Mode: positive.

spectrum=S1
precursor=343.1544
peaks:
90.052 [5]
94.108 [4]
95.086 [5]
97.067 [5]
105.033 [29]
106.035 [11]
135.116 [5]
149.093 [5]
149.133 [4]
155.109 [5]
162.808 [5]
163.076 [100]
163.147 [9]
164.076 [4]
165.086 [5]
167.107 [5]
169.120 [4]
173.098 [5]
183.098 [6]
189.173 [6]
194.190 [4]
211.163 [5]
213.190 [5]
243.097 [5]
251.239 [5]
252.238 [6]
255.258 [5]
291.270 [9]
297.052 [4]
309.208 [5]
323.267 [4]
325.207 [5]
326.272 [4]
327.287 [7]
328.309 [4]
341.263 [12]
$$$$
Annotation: The ion is C20H23O5+. It comes off at 7.3 min.

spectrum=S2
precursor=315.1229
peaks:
76.981 [2]
95.087 [3]
105.032 [15] (C7H5O+)
105.055 [3]
106.034 [4]
141.160 [2]
145.096 [2]
149.060 [100] (C9H9O2+)
149.853 [3]
150.063 [11]
167.040 [2]
181.161 [3]
183.136 [2]
221.223 [3]
241.130 [2]
254.221 [2]
271.254 [2]
272.235 [3]
293.054 [2]
313.274 [9]
$$$$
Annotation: [M+H]+ of C18H18O5; a weak lead is Diethylene glycol dibenzoate, O=C(OCCOCCOC(=O)c1ccccc1)c1ccccc1 or something close to it. This scan alone may not settle the call. Estimated probability 0.69. It comes off at 7.3 min.
Structure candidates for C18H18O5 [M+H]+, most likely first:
  35% Diethylene glycol dibenzoate, O=C(OCCOCCOC(=O)c1ccccc1)c1ccccc1
  65% none of these

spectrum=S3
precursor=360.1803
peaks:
99.046 [2]
105.031 [14]
106.031 [3]
109.103 [3]
113.133 [3]
121.095 [3]
152.039 [3]
158.164 [2]
159.979 [2]
163.075 [100] (C10H11O2+)
163.111 [3]
164.079 [16]
165.016 [3]
165.075 [2]
165.144 [2]
203.031 [2]
209.157 [2]
242.205 [2]
243.217 [3]
245.075 [2]
250.081 [4]
261.106 [3]
271.997 [3]
275.048 [4]
296.329 [2]
296.836 [2]
299.197 [3]
323.217 [3]
325.200 [2]
325.279 [2]
325.311 [3]
340.327 [2]
340.356 [2]
343.155 [3]
344.144 [3]
344.214 [3]
$$$$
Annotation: The ion is C20H26NO5+. This scan alone may not settle the call. Estimated probability 0.95. It comes off at 7.3 min.

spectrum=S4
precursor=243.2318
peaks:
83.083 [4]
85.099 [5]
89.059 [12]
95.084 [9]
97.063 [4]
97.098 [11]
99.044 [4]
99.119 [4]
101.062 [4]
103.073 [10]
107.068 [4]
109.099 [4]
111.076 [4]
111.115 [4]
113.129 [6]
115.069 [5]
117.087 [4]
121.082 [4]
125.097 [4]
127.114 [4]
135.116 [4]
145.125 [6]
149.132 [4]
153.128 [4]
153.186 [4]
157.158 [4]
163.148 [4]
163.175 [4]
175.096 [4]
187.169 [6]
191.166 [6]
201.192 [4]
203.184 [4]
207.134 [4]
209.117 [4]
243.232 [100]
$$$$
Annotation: The ion is C15H31O2+. It comes off at 7.4 min.

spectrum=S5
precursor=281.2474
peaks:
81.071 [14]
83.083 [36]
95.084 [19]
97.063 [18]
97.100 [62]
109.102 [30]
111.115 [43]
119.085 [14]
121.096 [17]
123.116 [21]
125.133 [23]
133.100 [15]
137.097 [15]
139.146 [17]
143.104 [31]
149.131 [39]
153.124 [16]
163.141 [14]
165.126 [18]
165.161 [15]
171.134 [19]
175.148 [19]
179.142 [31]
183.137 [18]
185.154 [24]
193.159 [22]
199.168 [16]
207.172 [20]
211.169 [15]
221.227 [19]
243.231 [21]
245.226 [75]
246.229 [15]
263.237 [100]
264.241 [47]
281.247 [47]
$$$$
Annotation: The ion is C18H33O2+. This scan alone may not settle the call. It comes off at 7.4 min.

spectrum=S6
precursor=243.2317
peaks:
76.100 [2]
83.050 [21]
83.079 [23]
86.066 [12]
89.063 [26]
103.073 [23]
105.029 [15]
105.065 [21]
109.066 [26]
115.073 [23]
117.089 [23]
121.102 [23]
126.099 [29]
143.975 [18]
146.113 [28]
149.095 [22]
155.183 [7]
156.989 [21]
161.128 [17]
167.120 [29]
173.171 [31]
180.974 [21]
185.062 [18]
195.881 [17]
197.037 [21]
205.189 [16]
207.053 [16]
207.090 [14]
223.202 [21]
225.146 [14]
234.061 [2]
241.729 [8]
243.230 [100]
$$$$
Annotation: Ion formula probably C15H31O2+. Some main peaks are unassigned, so the spectrum may be mixed. It comes off at 7.4 min.

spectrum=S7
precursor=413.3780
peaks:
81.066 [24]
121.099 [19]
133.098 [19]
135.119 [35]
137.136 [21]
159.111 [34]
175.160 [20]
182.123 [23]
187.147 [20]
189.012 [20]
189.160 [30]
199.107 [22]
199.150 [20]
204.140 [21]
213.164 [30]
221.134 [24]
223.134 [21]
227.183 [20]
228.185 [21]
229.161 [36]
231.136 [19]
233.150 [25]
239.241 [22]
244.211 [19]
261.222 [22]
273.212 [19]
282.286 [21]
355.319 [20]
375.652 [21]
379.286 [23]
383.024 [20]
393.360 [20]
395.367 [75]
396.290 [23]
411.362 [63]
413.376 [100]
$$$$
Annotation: The ion is C29H49O+. Some main peaks are unassigned, so the spectrum may be mixed. It comes off at 7.5 min.

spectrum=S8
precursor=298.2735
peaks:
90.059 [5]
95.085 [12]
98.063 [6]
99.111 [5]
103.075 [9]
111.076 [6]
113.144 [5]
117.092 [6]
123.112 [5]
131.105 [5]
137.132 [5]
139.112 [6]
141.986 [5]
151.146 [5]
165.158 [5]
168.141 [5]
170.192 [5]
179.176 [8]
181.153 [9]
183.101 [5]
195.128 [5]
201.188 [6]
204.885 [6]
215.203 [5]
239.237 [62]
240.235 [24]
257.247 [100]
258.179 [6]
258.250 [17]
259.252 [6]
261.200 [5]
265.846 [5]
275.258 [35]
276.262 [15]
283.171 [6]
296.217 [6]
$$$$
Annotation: Fragments with one fitting formula: 137.132 C10H17+, 95.085 C7H11+. It comes off at 7.8 min.

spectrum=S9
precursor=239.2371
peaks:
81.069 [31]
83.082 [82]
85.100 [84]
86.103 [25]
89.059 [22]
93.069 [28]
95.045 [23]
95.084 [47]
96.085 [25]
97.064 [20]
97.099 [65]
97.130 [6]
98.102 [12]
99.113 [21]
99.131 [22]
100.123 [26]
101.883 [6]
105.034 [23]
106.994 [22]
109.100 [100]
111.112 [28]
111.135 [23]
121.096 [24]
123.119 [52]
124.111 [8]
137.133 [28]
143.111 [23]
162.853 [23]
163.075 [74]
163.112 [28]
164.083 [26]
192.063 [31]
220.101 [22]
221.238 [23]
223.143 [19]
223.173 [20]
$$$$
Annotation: The ion is C16H31O+. Some main peaks are unassigned, so the spectrum may be mixed. It comes off at 7.8 min.

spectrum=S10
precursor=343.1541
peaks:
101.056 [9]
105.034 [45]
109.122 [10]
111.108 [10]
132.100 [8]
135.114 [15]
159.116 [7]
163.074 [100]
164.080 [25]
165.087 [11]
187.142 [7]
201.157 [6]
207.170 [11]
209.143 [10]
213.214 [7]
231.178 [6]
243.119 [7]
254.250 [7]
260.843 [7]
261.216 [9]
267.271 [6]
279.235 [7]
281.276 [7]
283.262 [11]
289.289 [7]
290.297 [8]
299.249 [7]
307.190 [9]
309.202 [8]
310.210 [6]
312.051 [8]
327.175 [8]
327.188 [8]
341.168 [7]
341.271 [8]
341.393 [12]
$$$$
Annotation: The ion is C20H23O5+. Some main peaks are unassigned, so the spectrum may be mixed. It comes off at 7.8 min.

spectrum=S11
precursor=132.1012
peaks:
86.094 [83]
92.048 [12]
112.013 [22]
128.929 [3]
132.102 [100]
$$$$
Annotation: Ion formula probably C6H14NO2+. This scan alone may not settle the call. It comes off at 7.8 min.

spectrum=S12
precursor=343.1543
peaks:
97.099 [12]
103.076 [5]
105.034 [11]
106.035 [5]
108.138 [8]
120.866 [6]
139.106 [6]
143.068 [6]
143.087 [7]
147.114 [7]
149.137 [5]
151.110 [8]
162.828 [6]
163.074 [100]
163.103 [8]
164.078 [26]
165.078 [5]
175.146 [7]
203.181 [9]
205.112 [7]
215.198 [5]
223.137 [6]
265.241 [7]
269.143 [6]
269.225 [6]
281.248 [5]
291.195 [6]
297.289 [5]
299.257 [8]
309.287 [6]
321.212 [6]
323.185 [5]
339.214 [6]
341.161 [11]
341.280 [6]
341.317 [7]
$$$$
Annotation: The ion is C20H23O5+. Some main peaks are unassigned, so the spectrum may be mixed. It comes off at 7.8 min.

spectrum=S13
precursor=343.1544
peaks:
90.054 [8]
92.052 [9]
95.078 [8]
105.032 [31] (C7H5O+)
106.033 [13]
119.083 [9]
133.107 [8]
139.148 [9]
151.109 [7]
155.104 [11]
157.124 [9]
163.075 [100] (C10H11O2+)
164.080 [22]
164.109 [7]
167.078 [8]
167.145 [8]
189.132 [7]
215.098 [8]
255.134 [7]
263.234 [9]
266.248 [7]
278.033 [7]
281.256 [9]
287.226 [8]
299.257 [19]
300.295 [7]
307.185 [7]
308.214 [7]
309.213 [8]
309.248 [10]
325.186 [8]
325.311 [7]
327.285 [14]
341.178 [8]
341.263 [11]
341.305 [11]
$$$$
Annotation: [M+H]+ of C20H22O5; probably Di(propylene glycol) dibenzoate, CC(COCC(C)OC(=O)c1ccccc1)OC(=O)c1ccccc1 or a near isomer. Estimated probability 0.74. It comes off at 7.8 min.
Structure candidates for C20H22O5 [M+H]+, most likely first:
  43% Di(propylene glycol) dibenzoate, CC(COCC(C)OC(=O)c1ccccc1)OC(=O)c1ccccc1
  7% 2-(2-benzoyloxypropoxy)propyl benzoate, CC(COC(=O)c1ccccc1)OCC(C)OC(=O)c1ccccc1
  7% 3-(3-benzoyloxypropoxy)propyl benzoate, O=C(OCCCOCCCOC(=O)c1ccccc1)c1ccccc1
  43% none of these

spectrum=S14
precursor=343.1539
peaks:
81.067 [8]
95.084 [24]
97.099 [9]
105.032 [33] (C7H5O+)
105.864 [8]
113.853 [10]
118.942 [7]
123.083 [11]
140.113 [9]
141.127 [9] (C9H17O+)
149.132 [9] (C11H17+)
154.132 [7]
163.075 [100] (C10H11O2+)
165.126 [10] (C11H17O+)
166.074 [9]
166.165 [8]
181.049 [8] (C9H9O4+)
191.178 [7]
200.923 [8]
210.182 [7]
254.290 [7]
265.098 [12]
265.253 [8]
266.303 [8]
281.250 [10]
284.294 [9]
299.256 [19]
299.303 [7]
305.236 [8]
311.226 [7]
324.322 [7]
327.284 [8]
333.693 [11]
341.259 [13]
341.321 [9]
341.399 [12]
$$$$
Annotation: C20H23O5+; most likely C20H22O5 as [M+H]+. No structure assigned. Estimated probability 0.81. It comes off at 7.9 min.
Structure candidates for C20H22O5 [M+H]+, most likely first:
  43% Di(propylene glycol) dibenzoate, CC(COCC(C)OC(=O)c1ccccc1)OC(=O)c1ccccc1
  11% 3-(3-benzoyloxypropoxy)propyl benzoate, O=C(OCCCOCCCOC(=O)c1ccccc1)c1ccccc1
  8% 2-(2-benzoyloxypropoxy)propyl benzoate, CC(COC(=O)c1ccccc1)OCC(C)OC(=O)c1ccccc1
  38% none of these

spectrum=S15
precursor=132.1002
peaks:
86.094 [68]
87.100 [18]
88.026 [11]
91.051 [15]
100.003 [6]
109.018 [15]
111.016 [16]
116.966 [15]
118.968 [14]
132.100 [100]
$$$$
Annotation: Neutral losses: CH2O2 to 86.094. It comes off at 7.9 min.

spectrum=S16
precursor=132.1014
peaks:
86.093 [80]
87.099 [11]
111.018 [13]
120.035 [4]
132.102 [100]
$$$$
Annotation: Ion formula probably C6H14NO2+. This scan alone may not settle the call. It comes off at 7.9 min.

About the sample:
Sample origin: Homo sapiens
Mass spectrometer: maXis
Preparation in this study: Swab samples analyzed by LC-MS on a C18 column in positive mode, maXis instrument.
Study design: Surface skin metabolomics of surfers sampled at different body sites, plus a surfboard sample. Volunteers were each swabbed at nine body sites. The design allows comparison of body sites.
Sample: material: skin swab, ear; method: C18 column, positive mode, maXis
Title: Surferbiome London
